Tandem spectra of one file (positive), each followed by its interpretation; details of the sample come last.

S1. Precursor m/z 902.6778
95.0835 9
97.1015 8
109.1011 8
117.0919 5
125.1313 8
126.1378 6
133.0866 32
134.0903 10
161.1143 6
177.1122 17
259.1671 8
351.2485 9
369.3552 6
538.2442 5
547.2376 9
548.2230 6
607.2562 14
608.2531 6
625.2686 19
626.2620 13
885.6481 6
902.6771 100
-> Neutral losses: NH3 to 885.6481. Low-mass fragments fit 133.0866 C6H13O3+, 125.1313 C9H17+, 117.0919 C6H13O2+, 109.1011 C8H13+, 97.1015 C7H13+. Formula: undetermined. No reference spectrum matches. Retention 8.9 min.

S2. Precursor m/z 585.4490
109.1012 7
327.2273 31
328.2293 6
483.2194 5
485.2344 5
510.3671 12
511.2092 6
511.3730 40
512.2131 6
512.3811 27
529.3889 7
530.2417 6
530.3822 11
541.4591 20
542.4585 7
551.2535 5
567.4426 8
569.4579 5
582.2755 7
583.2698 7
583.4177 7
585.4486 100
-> Tentative composition C37H61O5+. A better scan would help confirm this. Retention 8.9 min.

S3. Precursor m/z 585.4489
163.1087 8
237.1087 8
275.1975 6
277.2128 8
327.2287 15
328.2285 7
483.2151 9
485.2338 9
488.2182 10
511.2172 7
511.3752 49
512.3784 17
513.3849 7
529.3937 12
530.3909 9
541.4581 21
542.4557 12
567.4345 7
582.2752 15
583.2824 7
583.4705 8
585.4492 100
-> Tentative composition C37H61O5+. A better scan would help confirm this. Retention 8.9 min.

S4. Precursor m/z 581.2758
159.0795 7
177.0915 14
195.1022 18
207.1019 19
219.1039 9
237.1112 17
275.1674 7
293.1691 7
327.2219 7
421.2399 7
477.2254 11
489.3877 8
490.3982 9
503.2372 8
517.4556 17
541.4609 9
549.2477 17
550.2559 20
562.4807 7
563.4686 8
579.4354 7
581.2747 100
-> Neutral losses: CH4O to 549.2477. Formula: undetermined. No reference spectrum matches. Retention 8.9 min.

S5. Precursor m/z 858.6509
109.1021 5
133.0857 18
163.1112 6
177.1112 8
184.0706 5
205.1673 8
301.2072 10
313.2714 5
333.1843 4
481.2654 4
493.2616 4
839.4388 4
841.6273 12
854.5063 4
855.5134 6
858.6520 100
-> Neutral losses: NH3 to 841.6273. Low-mass fragments fit 109.1021 C8H13+. Formula: undetermined. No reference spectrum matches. Retention 8.9 min.

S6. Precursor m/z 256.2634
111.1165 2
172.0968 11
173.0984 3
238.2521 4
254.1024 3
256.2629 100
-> Tentative composition C16H34NO+. Retention 9.1 min.

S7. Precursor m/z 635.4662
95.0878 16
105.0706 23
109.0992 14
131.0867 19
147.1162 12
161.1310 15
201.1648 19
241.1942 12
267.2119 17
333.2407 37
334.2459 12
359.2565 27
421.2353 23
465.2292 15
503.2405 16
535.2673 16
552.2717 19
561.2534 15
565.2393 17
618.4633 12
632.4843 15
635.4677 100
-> Tentative composition C41H63O5+. Retention 9.2 min.

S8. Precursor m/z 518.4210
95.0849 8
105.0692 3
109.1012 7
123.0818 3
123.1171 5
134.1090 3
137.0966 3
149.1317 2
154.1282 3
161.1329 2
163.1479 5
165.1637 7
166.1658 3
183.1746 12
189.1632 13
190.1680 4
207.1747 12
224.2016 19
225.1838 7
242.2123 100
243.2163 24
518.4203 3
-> Tentative composition C32H56NO4+. Retention 9.3 min.
Peak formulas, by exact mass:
- m/z 95.0849 C7H11+
- m/z 109.1012 C8H13+
- m/z 123.1171 C9H15+
- m/z 163.1479 C12H19+
- m/z 165.1637 C12H21+
- m/z 183.1746 C12H23O+
- m/z 189.1632 C14H21+
- m/z 207.1747 C14H23O+
- m/z 224.2016 C14H26NO+
- m/z 225.1838 C14H25O2+
- m/z 242.2123 C14H28NO2+
- m/z 518.4203 C32H56NO4+ precursor

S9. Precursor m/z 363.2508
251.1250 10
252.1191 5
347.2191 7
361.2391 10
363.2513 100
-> Ion C20H36NaO4+, likely [M+Na]+ of C20H36O4; structure open. Retention 9.3 min.
Structure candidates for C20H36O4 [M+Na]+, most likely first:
- 41% Bis(2-ethylhexyl), CCCCC(CC)COC(=O)C=CC(=O)OCC(CC)CCCC
- 4% 2-Butenedioic acid (2Z)-, dioctyl ester, CCCCCCCCOC(=O)C=CC(=O)OCCCCCCCC
- 3% bis(3-methylheptyl) but-2-enedioate, CCCCC(C)CCOC(=O)C=CC(=O)OCCC(C)CCCC
- 52% none of these
Peak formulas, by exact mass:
- m/z 251.1250 C12H20NaO4+
- m/z 347.2191 C19H32NaO4+ (loss of CH4)
- m/z 363.2513 C20H36NaO4+ precursor

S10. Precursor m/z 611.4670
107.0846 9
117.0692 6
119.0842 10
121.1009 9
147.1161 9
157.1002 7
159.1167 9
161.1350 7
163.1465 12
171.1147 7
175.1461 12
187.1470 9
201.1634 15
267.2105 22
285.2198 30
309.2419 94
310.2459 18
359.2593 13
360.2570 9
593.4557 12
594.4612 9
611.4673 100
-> Tentative composition C39H63O5+. Retention 9.3 min.
Peak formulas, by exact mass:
- m/z 107.0846 C8H11+
- m/z 117.0692 C9H9+
- m/z 121.1009 C9H13+
- m/z 147.1161 C11H15+
- m/z 157.1002 C12H13+
- m/z 159.1167 C12H15+
- m/z 187.1470 C14H19+
- m/z 201.1634 C15H21+
- m/z 267.2105 C20H27+
- m/z 285.2198 C20H29O+
- m/z 309.2419 C19H33O3+
- m/z 359.2593 C23H35O3+
- m/z 593.4557 C39H61O4+ (loss of H2O)
- m/z 611.4673 C39H63O5+ precursor

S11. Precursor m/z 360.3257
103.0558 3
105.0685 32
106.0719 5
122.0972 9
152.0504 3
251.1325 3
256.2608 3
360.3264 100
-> Composition C24H42NO+; not identified further. A better scan would help confirm this. Retention 9.5 min.

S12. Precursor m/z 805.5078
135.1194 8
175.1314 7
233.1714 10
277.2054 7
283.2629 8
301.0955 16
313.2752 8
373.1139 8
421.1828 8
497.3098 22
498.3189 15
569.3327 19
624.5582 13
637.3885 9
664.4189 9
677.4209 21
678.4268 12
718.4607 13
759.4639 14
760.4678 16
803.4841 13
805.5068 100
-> Ion C43H74NaO12+, likely [M+Na]+ of C43H74O12; structure open. A better scan would help confirm this. Retention 9.6 min.
Peak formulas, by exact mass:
- m/z 283.2629 C18H35O2+
- m/z 313.2752 C19H37O3+
- m/z 373.1139 C16H21O10+
- m/z 637.3885 C33H58NaO10+
- m/z 678.4268 C36H63NaO10+•
- m/z 759.4639 C41H68NaO11+ (loss of C2H6O)
- m/z 760.4678 C41H69NaO11+•
- m/z 805.5068 C43H74NaO12+ precursor

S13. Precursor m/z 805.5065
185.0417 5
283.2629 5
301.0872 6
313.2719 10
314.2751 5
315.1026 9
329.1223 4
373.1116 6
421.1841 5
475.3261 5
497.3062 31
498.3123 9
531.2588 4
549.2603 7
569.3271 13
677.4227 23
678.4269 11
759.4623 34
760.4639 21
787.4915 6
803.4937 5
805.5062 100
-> Ion C43H74NaO12+, likely [M+Na]+ of C43H74O12; structure open. Retention 9.6 min.
Peak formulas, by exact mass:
- m/z 185.0417 C6H10NaO5+
- m/z 283.2629 C18H35O2+
- m/z 313.2719 C19H37O3+
- m/z 315.1026 C21H15O3+
- m/z 497.3062 C25H46NaO8+
- m/z 531.2588 C27H40NaO9+
- m/z 569.3271 C28H50NaO10+
- m/z 759.4623 C41H68NaO11+ (loss of C2H6O)
- m/z 787.4915 C43H72NaO11+ (loss of H2O)
- m/z 805.5062 C43H74NaO12+ precursor

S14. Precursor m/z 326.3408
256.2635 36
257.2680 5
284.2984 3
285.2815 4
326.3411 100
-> Ion C21H44NO+, likely [M+H]+ of C21H43NO; structure open. Likely class: Fatty Acyls. Retention 9.6 min.
Structure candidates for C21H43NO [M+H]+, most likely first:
- 16% amylamine-C16:0, CCCCCCCCCCCCCCCC(=O)NCCCCC
- 10% N-(3-methylbutyl)hexadecanamide, CCCCCCCCCCCCCCCC(=O)NCCC(C)C
- 6% CCCCCCCCCCCCCCCC(=O)NCC(C)CC (in silico)
- 68% none of these
Peak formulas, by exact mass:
- m/z 256.2635 C16H34NO+ (loss of C5H10)
- m/z 326.3411 C21H44NO+ precursor

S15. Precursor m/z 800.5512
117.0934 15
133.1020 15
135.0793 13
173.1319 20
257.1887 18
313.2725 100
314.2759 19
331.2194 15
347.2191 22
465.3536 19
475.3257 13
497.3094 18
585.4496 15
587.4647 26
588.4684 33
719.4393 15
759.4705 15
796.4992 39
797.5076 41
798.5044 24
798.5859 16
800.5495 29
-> Tentative composition C43H78NO12+. Another ion of the same compound would help confirm this. Retention 9.7 min.

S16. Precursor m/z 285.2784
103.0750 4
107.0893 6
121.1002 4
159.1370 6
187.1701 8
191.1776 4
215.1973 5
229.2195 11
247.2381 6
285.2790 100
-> Ion C18H37O2+, likely [M+H]+ of C18H36O2; structure open. Retention 9.7 min.

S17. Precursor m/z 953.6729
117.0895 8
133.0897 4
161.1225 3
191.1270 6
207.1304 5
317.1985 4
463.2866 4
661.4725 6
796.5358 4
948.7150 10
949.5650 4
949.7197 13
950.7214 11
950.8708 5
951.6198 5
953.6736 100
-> Tentative composition C48H98NaO16+. Another ion of the same compound would help confirm this. Retention 9.7 min.

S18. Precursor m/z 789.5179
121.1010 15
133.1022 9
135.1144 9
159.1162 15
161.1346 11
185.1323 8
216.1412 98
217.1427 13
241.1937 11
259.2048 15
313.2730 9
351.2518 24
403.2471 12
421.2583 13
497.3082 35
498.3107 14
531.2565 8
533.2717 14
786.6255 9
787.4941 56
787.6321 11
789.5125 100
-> Low-mass fragments fit 159.1162 C12H15+, 121.1010 C9H13+. Formula: undetermined. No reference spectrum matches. Retention 9.8 min.

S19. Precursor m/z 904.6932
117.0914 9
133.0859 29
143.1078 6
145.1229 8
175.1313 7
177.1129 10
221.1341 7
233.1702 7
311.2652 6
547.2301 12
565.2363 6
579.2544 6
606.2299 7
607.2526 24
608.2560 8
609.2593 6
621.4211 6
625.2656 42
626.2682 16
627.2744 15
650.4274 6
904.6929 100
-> Tentative composition C46H98NO15+. A better scan would help confirm this. Retention 9.8 min.

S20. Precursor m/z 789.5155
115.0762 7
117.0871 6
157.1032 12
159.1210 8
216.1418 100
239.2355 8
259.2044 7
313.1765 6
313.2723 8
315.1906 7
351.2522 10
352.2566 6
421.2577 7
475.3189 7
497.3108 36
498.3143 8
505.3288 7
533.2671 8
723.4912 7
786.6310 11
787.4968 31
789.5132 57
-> Low-mass fragments fit 115.0762 C6H11O2+. Formula: undetermined. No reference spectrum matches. Retention 9.8 min.

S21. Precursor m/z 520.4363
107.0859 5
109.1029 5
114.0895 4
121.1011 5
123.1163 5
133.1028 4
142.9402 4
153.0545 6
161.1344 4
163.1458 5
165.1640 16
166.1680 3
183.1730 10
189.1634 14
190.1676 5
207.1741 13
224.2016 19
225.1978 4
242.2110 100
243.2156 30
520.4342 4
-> Candidate ion formulas, none certain: C32H58NO4+ (score 0.67, explains 61%); C29H62NO4S+ (score 0.14, explains 70%). Under C32H58NO4+: main product ions: 242.2110 C14H28NO2+, 224.2016 C14H26NO+, 207.1741 C14H23O+, 189.1634 C14H21+, 183.1730 C12H23O+, 165.1640 C12H21+, 153.0545 C8H9O3+, 123.1163 C9H15+, 121.1011 C9H13+, 107.0859 C8H11+. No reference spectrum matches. Retention 9.8 min.

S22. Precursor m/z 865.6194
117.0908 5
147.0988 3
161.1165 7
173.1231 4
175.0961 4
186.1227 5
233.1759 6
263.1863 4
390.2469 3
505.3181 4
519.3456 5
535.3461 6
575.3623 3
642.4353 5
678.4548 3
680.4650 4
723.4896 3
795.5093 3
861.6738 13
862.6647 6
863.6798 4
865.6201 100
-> Tentative composition C44H90NaO14+. Another ion of the same compound would help confirm this. Retention 9.9 min.

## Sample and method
Source: Cyanobacteria
Acquired on: maXis
Dataset: Cyanobacteria Plate 32 33 34
